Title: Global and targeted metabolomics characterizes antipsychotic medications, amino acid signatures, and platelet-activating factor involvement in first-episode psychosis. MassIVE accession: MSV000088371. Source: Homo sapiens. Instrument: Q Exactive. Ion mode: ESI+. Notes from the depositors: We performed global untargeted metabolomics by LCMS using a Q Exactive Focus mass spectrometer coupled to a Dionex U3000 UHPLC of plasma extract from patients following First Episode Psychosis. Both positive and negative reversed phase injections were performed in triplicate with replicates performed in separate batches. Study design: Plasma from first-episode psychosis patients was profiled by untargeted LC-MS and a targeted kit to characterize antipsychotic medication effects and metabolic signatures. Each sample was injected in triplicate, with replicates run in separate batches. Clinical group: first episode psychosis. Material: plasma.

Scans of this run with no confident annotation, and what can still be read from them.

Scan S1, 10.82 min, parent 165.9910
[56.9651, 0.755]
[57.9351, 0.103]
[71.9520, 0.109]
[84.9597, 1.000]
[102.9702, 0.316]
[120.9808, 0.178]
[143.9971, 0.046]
Reads as inorganic or metal-containing ion.

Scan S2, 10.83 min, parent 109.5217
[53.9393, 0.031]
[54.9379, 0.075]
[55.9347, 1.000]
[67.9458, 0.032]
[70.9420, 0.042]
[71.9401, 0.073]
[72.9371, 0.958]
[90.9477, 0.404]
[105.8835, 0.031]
Reads as inorganic or metal-containing ion.

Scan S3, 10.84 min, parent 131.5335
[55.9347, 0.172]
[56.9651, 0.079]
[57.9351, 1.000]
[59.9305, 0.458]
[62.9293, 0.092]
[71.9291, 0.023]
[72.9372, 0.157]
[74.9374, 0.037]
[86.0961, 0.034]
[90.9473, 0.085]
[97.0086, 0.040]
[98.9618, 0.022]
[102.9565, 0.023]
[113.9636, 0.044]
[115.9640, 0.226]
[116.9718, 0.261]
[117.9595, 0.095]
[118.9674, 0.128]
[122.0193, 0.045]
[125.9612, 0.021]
Reads as inorganic or metal-containing ion.

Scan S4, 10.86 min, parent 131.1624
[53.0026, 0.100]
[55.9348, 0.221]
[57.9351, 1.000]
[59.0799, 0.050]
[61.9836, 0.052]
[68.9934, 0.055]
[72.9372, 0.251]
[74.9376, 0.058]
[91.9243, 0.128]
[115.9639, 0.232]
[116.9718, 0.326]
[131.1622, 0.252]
Reads as inorganic or metal-containing ion.

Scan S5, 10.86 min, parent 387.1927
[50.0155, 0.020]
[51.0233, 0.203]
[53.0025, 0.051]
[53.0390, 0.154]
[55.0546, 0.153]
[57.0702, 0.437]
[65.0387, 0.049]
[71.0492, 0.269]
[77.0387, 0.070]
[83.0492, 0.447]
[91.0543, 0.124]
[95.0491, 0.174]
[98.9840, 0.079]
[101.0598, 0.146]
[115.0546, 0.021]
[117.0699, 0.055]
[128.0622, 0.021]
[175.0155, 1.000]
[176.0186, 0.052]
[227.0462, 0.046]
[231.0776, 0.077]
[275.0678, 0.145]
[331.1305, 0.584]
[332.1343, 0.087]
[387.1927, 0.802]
Assigned ions: 331.1305 C17H19N2O5+, 95.0491 C6H7O+, 83.0492 C5H7O+, 71.0492 C4H7O+, 57.0702 C4H9+, 51.0233 C4H3+. Ion formula probably C21H27N2O5+.

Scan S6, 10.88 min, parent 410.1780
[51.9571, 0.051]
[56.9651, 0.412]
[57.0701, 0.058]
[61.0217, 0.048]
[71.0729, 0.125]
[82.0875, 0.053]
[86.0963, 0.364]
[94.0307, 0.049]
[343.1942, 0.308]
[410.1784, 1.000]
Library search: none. No confident formula. Fragments with one fitting formula: 86.0963 C5H12N+, 57.0701 C4H9+.

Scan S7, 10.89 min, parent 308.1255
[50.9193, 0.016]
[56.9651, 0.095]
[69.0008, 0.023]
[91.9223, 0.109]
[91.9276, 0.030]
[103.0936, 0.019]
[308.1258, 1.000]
The ion is C17H19NNaO3+. This ion alone may not settle the call.

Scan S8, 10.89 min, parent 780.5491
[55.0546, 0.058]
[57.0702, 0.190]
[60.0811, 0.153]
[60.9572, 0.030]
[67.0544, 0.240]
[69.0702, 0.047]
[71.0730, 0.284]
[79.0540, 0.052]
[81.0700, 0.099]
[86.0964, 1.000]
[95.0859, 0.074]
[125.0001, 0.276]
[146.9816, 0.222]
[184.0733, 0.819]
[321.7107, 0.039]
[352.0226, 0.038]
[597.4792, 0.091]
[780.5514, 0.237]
A weak lead: PC 36:5, C44H78NO8P, [M+H]+.
